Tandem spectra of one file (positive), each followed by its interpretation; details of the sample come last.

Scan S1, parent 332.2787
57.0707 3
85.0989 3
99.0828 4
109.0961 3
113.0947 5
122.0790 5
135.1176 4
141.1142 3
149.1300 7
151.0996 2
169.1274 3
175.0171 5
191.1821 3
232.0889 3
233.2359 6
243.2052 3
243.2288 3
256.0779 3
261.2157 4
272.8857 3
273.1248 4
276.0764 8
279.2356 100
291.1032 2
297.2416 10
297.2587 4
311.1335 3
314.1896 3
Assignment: Tentative composition C18H38NO4+. Observed at 1131 s.
Assigned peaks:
  113.0947 C7H13O+
  135.1176 C10H15+
  279.2356 C18H31O2+ (loss of 2 H2O + NH3)
  297.2416 C18H33O3+ (loss of H2O + NH3)

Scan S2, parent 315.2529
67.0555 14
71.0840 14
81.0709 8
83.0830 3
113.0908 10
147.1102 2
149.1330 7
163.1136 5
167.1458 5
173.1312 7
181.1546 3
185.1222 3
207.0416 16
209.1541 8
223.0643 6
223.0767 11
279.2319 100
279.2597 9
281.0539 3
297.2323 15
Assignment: Tentative composition C18H35O4+. Observed at 1132 s.
Assigned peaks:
  67.0555 C5H7+
  71.0840 C5H11+
  81.0709 C6H9+
  149.1330 C11H17+
  163.1136 C11H15O+
  173.1312 C13H17+
  279.2319 C18H31O2+ (loss of 2 H2O)

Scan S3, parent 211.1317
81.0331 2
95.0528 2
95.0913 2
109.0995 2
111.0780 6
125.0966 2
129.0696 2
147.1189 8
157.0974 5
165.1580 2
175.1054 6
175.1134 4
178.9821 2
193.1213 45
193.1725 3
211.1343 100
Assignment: C12H19O3+; most likely C12H18O3 as [M+H]+. No structure assigned. Observed at 1131 s.
Assigned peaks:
  81.0331 C5H5O+
  109.0995 C8H13+
  125.0966 C8H13O+ (loss of C4H6O2)
  129.0696 C10H9+ (loss of C2H10O3)
  147.1189 C11H15+ (loss of CH2O2 + H2O)
  175.1134 C12H15O+ (loss of 2 H2O)
  193.1213 C12H17O2+ (loss of H2O)
  211.1343 precursor

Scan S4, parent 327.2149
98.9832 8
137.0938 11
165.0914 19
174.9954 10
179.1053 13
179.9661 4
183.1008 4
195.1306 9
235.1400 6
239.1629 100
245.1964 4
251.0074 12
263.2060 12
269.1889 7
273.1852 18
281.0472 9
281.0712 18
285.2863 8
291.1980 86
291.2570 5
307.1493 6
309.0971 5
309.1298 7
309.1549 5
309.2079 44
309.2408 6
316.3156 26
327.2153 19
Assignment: Tentative composition C18H31O5+. A better scan would help confirm this. Observed at 1103 s.
Assigned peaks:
  165.0914 C10H13O2+
  179.1053 C11H15O2+
  239.1629 C14H23O3+ (loss of C4H8O2)
  273.1852 C18H25O2+ (loss of 3 H2O)
  291.1980 C18H27O3+ (loss of 2 H2O)
  309.2079 C18H29O4+ (loss of H2O)
  327.2153 precursor

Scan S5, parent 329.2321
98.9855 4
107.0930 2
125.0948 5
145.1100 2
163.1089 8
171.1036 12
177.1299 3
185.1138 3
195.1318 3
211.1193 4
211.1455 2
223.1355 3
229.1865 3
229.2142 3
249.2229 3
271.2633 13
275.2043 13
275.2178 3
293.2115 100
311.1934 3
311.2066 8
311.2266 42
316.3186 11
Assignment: Tentative composition C18H33O5+. Observed at 1104 s.
Assigned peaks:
  125.0948 C8H13O+
  171.1036 C9H15O3+
  275.2043 C18H27O2+ (loss of 3 H2O)
  293.2115 C18H29O3+ (loss of 2 H2O)
Candidates, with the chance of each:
  Phloionic acid, O=C(O)CCCCCCCC(O)C(O)CCCCCCCC(=O)O as [M+H-H2O]+, p=0.30
  Aspicilin, CC1CCCCCCCCCCC(O)C(O)C(O)C=CC(=O)O1 as [M+H]+, p=0.03
  something else, p=0.67

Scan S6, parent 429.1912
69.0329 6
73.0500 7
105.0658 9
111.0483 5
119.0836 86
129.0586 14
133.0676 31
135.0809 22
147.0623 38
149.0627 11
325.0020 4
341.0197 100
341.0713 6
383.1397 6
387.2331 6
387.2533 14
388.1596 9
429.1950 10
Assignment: Tentative composition C24H29O7+. A better scan would help confirm this. Observed at 1103 s.

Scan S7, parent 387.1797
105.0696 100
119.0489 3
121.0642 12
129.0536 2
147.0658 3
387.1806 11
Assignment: Tentatively Cc1ccc(C2OC3COC(c4ccc(C)cc4)OC3C(C(O)CO)O2)cc1 (C22H26O6, [M+H]+). Observed at 1109 s.
Assigned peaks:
  105.0696 C8H9+
  121.0642 C8H9O+
  387.1806 precursor
Candidates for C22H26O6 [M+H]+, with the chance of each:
  Cc1ccc(C2OC3COC(c4ccc(C)cc4)OC3C(C(O)CO)O2)cc1, p=0.66
  Cc1ccccc1C1OC2COC(c3ccccc3C)OC2C(C(O)CO)O1, p=0.03
  something else, p=0.31

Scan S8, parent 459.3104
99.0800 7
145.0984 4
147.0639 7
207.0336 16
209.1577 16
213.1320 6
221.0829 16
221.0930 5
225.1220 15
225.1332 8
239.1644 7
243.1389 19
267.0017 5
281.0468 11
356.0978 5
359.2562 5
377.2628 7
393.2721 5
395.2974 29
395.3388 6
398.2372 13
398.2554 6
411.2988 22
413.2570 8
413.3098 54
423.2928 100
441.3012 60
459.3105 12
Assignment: Tentative composition C28H43O5+. Observed at 1126 s.
Assigned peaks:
  99.0800 C6H11O+
  147.0639 C6H11O4+
  221.0829 C12H13O4+
  239.1644 C14H23O3+
  243.1389 C16H19O2+
  359.2562 C23H35O3+
  395.2974 C27H39O2+ (loss of CH2O2 + H2O)
  413.3098 C27H41O3+ (loss of CH2O2)
  423.2928 C28H39O3+ (loss of 2 H2O)
  441.3012 C28H41O4+ (loss of H2O)
  459.3105 precursor

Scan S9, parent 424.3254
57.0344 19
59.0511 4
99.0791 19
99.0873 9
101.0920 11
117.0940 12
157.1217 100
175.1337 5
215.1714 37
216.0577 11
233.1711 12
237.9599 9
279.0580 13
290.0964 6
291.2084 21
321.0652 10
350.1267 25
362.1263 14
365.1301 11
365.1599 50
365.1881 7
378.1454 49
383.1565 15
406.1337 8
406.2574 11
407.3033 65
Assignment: Tentative composition C21H46NO7+. A better scan would help confirm this. Some main peaks are unassigned, so the spectrum may be mixed. Observed at 1103 s.

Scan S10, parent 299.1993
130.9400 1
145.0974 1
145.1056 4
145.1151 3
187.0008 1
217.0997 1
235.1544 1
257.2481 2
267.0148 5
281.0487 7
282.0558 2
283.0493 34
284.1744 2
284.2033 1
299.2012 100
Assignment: Tentative composition C20H27O2+. A better scan would help confirm this. Observed at 1105 s.

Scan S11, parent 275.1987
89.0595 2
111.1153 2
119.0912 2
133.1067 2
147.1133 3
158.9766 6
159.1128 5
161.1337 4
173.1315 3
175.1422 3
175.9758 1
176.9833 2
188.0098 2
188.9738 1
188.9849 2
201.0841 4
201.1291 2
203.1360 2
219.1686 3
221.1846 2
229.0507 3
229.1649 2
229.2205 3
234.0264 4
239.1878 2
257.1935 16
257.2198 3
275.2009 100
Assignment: Tentative composition C18H27O2+. A better scan would help confirm this. Observed at 1099 s.

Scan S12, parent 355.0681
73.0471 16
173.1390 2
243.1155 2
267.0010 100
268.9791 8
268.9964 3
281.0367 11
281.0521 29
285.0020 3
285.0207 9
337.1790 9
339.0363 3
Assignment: Reads as siloxane background ion. A better scan would help confirm this. Observed at 1131 s.

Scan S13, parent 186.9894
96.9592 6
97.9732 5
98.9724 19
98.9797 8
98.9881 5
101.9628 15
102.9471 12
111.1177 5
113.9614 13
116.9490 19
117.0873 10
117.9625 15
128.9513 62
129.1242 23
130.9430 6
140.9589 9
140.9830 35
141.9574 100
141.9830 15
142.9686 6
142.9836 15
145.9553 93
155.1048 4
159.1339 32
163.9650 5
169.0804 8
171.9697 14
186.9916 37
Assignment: Reads as inorganic or metal-containing ion. Observed at 1121 s.

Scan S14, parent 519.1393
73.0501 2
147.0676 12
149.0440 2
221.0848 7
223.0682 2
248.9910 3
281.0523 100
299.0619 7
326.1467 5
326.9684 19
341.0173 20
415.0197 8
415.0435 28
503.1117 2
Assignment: Reads as siloxane background ion. Observed at 1127 s.

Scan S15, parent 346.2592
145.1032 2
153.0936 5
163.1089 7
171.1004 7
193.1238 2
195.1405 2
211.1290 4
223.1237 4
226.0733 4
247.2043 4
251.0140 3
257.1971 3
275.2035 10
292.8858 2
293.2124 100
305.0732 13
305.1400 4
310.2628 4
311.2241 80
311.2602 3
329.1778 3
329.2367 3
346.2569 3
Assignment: Tentative composition C18H36NO5+. Observed at 1104 s.
Assigned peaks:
  171.1004 C9H15O3+
  275.2035 C18H27O2+ (loss of H9NO3)
  293.2124 C18H29O3+ (loss of 2 H2O + NH3)
  311.2241 C18H31O4+ (loss of H2O + NH3)
  346.2569 precursor

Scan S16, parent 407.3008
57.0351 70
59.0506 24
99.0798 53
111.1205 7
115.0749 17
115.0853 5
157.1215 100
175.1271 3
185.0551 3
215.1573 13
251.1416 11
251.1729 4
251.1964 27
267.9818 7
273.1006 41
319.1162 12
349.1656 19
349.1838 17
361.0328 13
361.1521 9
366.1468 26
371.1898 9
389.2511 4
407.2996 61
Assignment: C21H43O7+; most likely C21H42O7 as [M+H]+. No structure assigned. Class: Organooxygen compounds. A better scan would help confirm this. Observed at 1098 s.
Assigned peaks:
  57.0351 C3H5O+
  59.0506 C3H7O+
  99.0798 C6H11O+
  115.0749 C6H11O2+
  157.1215 C9H17O2+
  407.2996 precursor
Candidates, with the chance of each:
  C=CCOCC(C)OCC(C)OCC(C)OCC(C)OCC(C)OCC(C)O as [M+H]+, p=0.36
  PPG (7), CC(O)COC(C)COC(C)COC(C)COC(C)COC(C)COC(C)CO as [M+H-H2O]+, p=0.12
  C=CCOC(C)COC(C)COC(C)COC(C)COC(C)COC(C)CO as [M+H]+ (in silico), p=0.04
  something else, p=0.48

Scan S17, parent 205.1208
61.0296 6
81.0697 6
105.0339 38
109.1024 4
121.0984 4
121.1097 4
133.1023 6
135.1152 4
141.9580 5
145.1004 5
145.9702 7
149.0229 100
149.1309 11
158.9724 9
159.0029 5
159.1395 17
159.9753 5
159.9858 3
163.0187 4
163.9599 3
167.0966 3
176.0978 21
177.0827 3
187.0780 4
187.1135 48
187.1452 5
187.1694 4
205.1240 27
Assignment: Tentative composition C13H17O2+. Observed at 1098 s.

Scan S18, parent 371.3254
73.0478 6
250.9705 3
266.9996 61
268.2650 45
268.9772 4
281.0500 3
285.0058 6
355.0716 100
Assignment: Reads as siloxane background ion. Observed at 1124 s.

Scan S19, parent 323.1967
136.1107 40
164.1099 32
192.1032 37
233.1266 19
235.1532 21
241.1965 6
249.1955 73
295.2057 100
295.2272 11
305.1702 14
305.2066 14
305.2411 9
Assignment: Composition C17H27N2O4+; not identified further. Observed at 1097 s.

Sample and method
Sample origin: Aspergillus sydowii
Mass spectrometer: TripleTOF 5600
Study design: Aspergillus sydowii was grown at optimal (1 M) and saturated (5.13 M) NaCl to study the metabolome under hypersaline stress. Culture supernatants were compared with their matching salt media controls without the fungus.
Run details: strain: EXF-12860; method: TripleTOF 5600+ positive, Phenyl-Hexyl nanoLC; time: 4 days; treatment: 5.13 M NaCl; material: culture supernatant
Project: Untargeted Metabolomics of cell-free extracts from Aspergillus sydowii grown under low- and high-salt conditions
